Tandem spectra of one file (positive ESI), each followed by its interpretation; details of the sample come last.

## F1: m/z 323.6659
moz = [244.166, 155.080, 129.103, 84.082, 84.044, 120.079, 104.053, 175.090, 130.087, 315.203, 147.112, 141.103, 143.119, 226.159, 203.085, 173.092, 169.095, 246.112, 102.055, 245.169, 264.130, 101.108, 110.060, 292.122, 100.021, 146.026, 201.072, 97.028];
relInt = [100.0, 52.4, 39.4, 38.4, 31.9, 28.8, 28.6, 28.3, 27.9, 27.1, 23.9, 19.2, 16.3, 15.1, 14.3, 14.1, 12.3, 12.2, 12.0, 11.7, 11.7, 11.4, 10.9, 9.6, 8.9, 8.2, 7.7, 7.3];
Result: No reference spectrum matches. No formula scored well. Fragments with one fitting formula: 102.055 C4H8NO2+, 84.082 C5H10N+, 84.044 C4H6NO+. RT 1.1 min.

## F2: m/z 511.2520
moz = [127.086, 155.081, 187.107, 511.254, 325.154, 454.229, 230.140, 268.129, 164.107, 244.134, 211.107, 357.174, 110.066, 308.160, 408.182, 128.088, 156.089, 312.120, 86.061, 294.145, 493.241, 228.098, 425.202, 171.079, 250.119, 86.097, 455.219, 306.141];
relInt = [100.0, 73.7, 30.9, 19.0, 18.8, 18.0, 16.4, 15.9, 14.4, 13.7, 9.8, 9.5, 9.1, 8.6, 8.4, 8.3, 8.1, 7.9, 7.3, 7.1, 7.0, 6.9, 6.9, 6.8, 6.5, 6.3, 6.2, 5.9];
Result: Tentatively CC(NC(=O)C1CCCN1C(=O)CNC(=O)C1CC(O)CN1C(=O)C1CCCN1C(=O)CN)C(=O)O or a related isomer (C22H34N6O8, [M+H]+). (p = 0.66). RT 1.1 min.
Candidates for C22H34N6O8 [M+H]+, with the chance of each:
0.66 CC(NC(=O)C1CCCN1C(=O)CNC(=O)C1CC(O)CN1C(=O)C1CCCN1C(=O)CN)C(=O)O
0.34 not listed

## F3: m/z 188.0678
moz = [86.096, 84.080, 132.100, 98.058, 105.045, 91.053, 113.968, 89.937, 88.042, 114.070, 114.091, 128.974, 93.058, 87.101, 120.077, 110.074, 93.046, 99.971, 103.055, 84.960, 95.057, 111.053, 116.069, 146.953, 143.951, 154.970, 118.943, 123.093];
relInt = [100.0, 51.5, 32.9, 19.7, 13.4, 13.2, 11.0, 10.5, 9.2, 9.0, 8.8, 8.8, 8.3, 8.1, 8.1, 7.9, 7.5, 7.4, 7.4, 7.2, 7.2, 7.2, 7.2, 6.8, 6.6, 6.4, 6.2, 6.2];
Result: Tentative composition C6H10N3O4+. Possibly formed in the source. Much of the strong signal is not assigned to this ion. RT 1.1 min.

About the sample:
Source: Prevotella denticola
Mass spectrometer: maXis
Material: bacterial culture
Extract: methanol
Time: 72 h anaerobic incubation
Strain: Prevotella denticola DNF00960
Method: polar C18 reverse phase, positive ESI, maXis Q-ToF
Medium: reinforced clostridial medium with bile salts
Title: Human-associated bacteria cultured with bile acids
